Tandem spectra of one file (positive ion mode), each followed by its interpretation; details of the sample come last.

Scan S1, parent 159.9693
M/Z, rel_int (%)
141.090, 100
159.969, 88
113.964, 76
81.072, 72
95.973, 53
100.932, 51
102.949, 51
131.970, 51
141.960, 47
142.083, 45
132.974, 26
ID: Best ion formula, uncertain: C4H2NO4S+. A better scan would help confirm this. Much of the strong signal is not assigned to this ion. Retention time: 1.8 min.

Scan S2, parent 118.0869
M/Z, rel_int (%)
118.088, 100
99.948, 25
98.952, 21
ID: Ion formula C5H12NO2+; adduct and structure open. A better scan would help confirm this. Retention time: 1.8 min.

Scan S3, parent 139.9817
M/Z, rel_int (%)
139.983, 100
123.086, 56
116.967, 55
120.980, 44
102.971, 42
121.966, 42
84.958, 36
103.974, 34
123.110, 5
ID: Likely inorganic or metal-containing ion. A better scan would help confirm this. (p = 0.75). Retention time: 1.8 min.

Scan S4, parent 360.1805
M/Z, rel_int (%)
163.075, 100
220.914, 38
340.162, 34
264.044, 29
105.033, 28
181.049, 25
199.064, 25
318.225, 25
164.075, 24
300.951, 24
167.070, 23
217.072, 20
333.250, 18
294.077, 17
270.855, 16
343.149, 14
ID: Best ion formula, uncertain: C20H26NO5+. A better scan would help confirm this. Retention time: 1.9 min.

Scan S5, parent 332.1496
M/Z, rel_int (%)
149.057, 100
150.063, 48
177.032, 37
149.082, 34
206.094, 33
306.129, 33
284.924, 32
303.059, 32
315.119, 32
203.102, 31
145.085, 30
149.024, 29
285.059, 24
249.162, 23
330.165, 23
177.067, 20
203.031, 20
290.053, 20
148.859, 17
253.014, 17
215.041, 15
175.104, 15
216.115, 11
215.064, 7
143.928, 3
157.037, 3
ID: Best ion formula, uncertain: C18H22NO5+. Much of the strong signal is not assigned to this ion. Retention time: 1.9 min.

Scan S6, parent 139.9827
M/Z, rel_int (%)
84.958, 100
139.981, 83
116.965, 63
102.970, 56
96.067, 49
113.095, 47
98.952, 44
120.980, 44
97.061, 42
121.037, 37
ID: Likely inorganic or metal-containing ion. A better scan would help confirm this. (p = 0.70). Retention time: 1.9 min.

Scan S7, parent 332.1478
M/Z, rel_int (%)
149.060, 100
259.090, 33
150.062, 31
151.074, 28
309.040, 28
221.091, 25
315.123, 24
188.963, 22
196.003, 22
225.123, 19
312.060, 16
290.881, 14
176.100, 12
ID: Best ion formula, uncertain: C18H22NO5+. A better scan would help confirm this. Retention time: 1.9 min.

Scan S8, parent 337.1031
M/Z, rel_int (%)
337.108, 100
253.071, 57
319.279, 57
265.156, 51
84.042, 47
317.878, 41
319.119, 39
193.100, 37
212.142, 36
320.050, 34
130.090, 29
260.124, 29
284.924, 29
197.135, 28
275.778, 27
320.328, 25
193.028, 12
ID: Best ion formula, uncertain: C18H18NaO5+. Another ion of the same compound would help confirm this. Much of the strong signal is not assigned to this ion. Retention time: 2.0 min.

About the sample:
Species: Homo sapiens
Mass spectrometer: maXis
This injection: method: C18 positive ESI, maXis Q-TOF; treatment: personal products resumed; time: week 9; material: skin swab, Arm; clinical group: healthy
Data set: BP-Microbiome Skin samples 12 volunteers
